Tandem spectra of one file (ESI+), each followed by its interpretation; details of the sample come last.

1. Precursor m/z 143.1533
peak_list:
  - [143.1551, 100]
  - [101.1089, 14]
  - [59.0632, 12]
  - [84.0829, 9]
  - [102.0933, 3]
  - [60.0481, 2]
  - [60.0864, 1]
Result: Tentative composition C8H19N2+. This spectrum alone may not be enough to confirm it. RT 185 s.

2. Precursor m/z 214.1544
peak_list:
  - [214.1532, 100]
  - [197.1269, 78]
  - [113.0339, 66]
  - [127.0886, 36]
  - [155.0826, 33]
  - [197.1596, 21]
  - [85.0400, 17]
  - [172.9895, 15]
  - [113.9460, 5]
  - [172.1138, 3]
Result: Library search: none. No formula scored well. Precursor loses C3H9N to 155.0826. Fragments with one fitting formula: 113.0339 C4H5N2O2+, 85.0400 C3H5N2O+. RT 186 s.

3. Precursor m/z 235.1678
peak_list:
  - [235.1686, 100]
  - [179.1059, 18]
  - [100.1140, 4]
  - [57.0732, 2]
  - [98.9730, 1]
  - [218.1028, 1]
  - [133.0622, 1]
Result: Likely formula C15H22O2 ([M+H]+, ion C15H23O2+). This scan alone may not settle the call. RT 186 s.
Structure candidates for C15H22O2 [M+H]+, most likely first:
3,5-Ditert-butyl-4-hydroxybenzaldehyde, CC(C)(C)c1cc(C=O)cc(C(C)(C)C)c1O 0.39
3,5-Di-tert-butylsalicylaldehyde, CC(C)(C)c1cc(C=O)c(O)c(C(C)(C)C)c1 0.19
3,5-Di-tert-butylbenzoic acid, CC(C)(C)c1cc(C(=O)O)cc(C(C)(C)C)c1 0.03
other 0.39
Annotated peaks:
179.1059: C11H15O2+ loss of C4H8
235.1686: C15H23O2+ precursor

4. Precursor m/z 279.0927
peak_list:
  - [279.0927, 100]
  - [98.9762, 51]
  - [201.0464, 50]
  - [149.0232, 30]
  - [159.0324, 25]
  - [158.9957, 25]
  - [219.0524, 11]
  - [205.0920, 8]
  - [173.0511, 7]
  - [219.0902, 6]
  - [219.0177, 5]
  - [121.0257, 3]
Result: Composition C18H16OP+; not identified further. RT 186 s.

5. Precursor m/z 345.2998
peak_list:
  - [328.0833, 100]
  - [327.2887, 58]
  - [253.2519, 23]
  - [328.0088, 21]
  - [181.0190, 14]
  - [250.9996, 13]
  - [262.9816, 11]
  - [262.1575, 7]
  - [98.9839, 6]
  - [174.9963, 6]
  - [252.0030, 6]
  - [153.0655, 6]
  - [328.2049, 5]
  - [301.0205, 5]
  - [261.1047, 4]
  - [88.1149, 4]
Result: Composition C20H41O4+; not identified further. Some main peaks are unassigned, so the spectrum may be mixed. RT 194 s.

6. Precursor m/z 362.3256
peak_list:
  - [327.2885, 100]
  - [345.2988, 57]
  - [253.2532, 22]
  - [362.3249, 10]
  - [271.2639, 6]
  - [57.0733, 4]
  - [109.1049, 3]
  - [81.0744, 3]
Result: Likely the lipid MG 17:0 (C20H40O4, [M+NH4]+). RT 194 s.
Annotated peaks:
253.2532: C17H33O+ loss of C3H11NO3
271.2639: C17H35O2+ loss of C3H9NO2
327.2885: C20H39O3+ loss of H2O + NH3
345.2988: C20H41O4+ loss of NH3
362.3249: C20H44NO4+ precursor

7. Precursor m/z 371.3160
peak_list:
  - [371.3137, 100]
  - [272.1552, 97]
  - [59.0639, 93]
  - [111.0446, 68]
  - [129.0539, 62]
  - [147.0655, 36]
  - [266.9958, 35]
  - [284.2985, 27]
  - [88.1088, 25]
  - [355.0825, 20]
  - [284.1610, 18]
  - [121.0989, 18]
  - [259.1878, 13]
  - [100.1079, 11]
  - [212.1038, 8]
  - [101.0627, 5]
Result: Composition C22H43O4+; not identified further. This scan alone may not settle the call. RT 199 s.

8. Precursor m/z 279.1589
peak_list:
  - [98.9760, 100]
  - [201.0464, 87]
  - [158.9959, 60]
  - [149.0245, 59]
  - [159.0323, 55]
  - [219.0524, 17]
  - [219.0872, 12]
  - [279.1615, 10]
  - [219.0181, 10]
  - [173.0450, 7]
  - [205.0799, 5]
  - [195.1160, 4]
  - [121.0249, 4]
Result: Probably not a sample metabolite as such: calcium adduct ion, CaC10H27N2O4+. RT 201 s.

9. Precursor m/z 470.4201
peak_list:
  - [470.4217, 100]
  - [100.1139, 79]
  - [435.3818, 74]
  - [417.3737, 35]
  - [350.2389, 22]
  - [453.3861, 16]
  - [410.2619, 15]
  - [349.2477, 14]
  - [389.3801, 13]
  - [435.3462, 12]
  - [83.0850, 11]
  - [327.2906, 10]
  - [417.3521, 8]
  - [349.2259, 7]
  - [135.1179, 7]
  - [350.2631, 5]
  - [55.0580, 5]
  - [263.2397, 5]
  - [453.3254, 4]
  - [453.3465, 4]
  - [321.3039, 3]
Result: Composition C28H56NO4+; not identified further. This scan alone may not settle the call. RT 202 s.

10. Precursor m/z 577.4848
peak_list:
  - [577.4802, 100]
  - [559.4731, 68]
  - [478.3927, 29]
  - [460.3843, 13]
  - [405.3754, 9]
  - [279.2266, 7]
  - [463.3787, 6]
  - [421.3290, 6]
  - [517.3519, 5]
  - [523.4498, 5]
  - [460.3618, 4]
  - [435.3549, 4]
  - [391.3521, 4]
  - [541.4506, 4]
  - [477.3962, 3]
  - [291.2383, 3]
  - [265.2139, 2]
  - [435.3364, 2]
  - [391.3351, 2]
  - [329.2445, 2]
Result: Tentative composition C36H65O5+. This scan alone may not settle the call. RT 203 s.
Annotated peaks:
405.3754: C27H49O2+ loss of C9H16O3
421.3290: C26H45O4+ loss of C10H20O
463.3787: C29H51O4+ loss of C7H14O
477.3962: C30H53O4+ loss of C6H12O
523.4498: C36H59O2+ loss of 3 H2O
559.4731: C36H63O4+ loss of H2O
577.4802: C36H65O5+ precursor

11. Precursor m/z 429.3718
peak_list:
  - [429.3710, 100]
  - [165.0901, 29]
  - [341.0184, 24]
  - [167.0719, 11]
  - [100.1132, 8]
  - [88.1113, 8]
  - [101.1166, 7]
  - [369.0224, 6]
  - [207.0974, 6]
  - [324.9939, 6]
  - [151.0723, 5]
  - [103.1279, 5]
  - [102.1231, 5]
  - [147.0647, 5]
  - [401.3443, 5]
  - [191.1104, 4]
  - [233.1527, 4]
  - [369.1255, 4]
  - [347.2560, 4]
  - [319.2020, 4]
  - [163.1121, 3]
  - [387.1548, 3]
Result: Composition C29H49O2+; not identified further. RT 285 s.

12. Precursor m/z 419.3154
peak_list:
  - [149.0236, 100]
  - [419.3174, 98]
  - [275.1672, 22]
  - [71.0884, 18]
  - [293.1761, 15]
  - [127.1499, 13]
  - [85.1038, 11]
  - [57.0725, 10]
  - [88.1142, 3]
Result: Likely formula C26H42O4 ([M+H]+, ion C26H43O4+). Likely class: Benzene and substituted derivatives. This scan alone may not settle the call. RT 289 s.
Structure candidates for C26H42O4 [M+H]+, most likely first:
Diisononyl phthalate, CC(C)CCCCCCOC(=O)c1ccccc1C(=O)OCCCCCCC(C)C 0.24
bis(4,5-dimethylheptyl) benzene-1,2-dicarboxylate, CCC(C)C(C)CCCOC(=O)c1ccccc1C(=O)OCCCC(C)C(C)CC 0.03
bis(4,5,5-trimethylhexyl) benzene-1,2-dicarboxylate, CC(CCCOC(=O)c1ccccc1C(=O)OCCCC(C)C(C)(C)C)C(C)(C)C 0.03
Bis(3,5,5-trimethylhexyl) phthalate, CC(CCOC(=O)c1ccccc1C(=O)OCCC(C)CC(C)(C)C)CC(C)(C)C 0.03
other 0.67
Annotated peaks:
149.0236: C8H5O3+
293.1761: C17H25O4+ loss of C9H18
419.3174: C26H43O4+ precursor

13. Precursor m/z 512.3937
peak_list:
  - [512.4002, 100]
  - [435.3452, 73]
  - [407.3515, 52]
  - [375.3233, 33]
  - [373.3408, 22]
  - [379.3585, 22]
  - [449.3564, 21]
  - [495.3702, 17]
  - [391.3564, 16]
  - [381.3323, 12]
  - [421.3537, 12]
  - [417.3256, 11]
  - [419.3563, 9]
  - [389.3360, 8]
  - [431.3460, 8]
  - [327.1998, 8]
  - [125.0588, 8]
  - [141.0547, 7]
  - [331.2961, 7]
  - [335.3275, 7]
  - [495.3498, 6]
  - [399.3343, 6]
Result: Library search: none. No formula scored well. Precursor loses NH3 to 495.3702. RT 290 s.

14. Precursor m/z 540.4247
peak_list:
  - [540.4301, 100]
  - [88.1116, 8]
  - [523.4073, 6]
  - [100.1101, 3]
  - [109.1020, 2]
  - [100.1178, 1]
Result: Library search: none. No formula scored well. Fragments with one fitting formula: 109.1020 C8H13+, 88.1116 C5H14N+. RT 290 s.

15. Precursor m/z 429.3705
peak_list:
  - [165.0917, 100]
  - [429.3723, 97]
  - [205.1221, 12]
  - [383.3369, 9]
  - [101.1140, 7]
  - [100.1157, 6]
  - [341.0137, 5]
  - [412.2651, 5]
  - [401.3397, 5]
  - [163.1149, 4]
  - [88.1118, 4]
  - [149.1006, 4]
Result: Composition C29H49O2+; not identified further. This scan alone may not settle the call. RT 311 s.
Annotated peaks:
165.0917: C10H13O2+
205.1221: C13H17O2+
401.3397: C27H45O2+ loss of C2H4
429.3723: C29H49O2+ precursor

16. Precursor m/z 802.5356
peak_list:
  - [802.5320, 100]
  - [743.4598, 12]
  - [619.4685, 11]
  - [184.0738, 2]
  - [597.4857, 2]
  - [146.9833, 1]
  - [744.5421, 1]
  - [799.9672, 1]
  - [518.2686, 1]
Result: Likely the lipid PC 36:5 (C44H78NO8P, [M+Na]+). RT 329 s.
Annotated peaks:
146.9833: C4H4O4P+
743.4598: C41H69NaO8P+ loss of C3H9N
802.5320: C44H78NNaO8P+ precursor

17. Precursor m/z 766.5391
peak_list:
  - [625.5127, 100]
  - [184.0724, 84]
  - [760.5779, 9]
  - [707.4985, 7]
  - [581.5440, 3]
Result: Tentative composition C43H77NO8P+. Likely class: Glycerophospholipids. RT 398 s.
Annotated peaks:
184.0724: C5H15NO4P+
707.4985: C41H72O7P+ loss of C2H5NO

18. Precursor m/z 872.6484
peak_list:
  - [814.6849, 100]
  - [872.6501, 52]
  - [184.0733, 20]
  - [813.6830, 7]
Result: Tentative composition C50H92NNaO7P+. Some main peaks are unassigned, so the spectrum may be mixed. RT 457 s.

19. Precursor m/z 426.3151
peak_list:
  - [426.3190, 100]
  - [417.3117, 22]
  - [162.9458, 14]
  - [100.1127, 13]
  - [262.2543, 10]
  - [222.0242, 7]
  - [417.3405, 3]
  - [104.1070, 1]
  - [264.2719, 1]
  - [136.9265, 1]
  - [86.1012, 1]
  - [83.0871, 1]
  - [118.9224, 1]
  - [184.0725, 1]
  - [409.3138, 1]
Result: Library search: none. No formula scored well. Fragments with one fitting formula: 104.1070 C5H14NO+, 100.1127 C6H14N+. RT 471 s.

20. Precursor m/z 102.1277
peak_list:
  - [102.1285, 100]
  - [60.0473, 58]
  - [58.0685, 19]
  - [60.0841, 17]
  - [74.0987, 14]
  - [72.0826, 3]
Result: Tentative composition C6H16N+. RT 478 s.

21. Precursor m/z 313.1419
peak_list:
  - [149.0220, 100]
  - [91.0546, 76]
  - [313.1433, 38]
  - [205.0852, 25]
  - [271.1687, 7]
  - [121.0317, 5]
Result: Composition C19H21O4+; not identified further. Likely class: Benzene and substituted derivatives. This scan alone may not settle the call. RT 499 s.
Annotated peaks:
91.0546: C7H7+
205.0852: C12H13O3+ loss of C7H8O
313.1433: C19H21O4+ precursor

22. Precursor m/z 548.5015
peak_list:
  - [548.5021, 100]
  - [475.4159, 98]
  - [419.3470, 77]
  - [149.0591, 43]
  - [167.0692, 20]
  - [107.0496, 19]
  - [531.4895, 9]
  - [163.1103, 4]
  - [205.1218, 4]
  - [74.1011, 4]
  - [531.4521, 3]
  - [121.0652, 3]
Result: [M+NH4]+ of C35H62O3; probably Irganox 1076, CCCCCCCCCCCCCCCCCCOC(=O)CCc1cc(C(C)(C)C)c(O)c(C(C)(C)C)c1 or a near isomer. Likely class: Fatty Acyls. RT 504 s.
Structure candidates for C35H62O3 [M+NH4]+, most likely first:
Irganox 1076, CCCCCCCCCCCCCCCCCCOC(=O)CCc1cc(C(C)(C)C)c(O)c(C(C)(C)C)c1 0.38
octadecyl 3-(2,3-ditert-butyl-4-hydroxyphenyl)propanoate, CCCCCCCCCCCCCCCCCCOC(=O)CCc1ccc(O)c(C(C)(C)C)c1C(C)(C)C 0.03
other 0.59
Annotated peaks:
107.0496: C7H7O+
149.0591: C9H9O2+
205.1218: C13H17O2+
475.4159: C31H55O3+ loss of C4H11N
548.5021: C35H66NO3+ precursor

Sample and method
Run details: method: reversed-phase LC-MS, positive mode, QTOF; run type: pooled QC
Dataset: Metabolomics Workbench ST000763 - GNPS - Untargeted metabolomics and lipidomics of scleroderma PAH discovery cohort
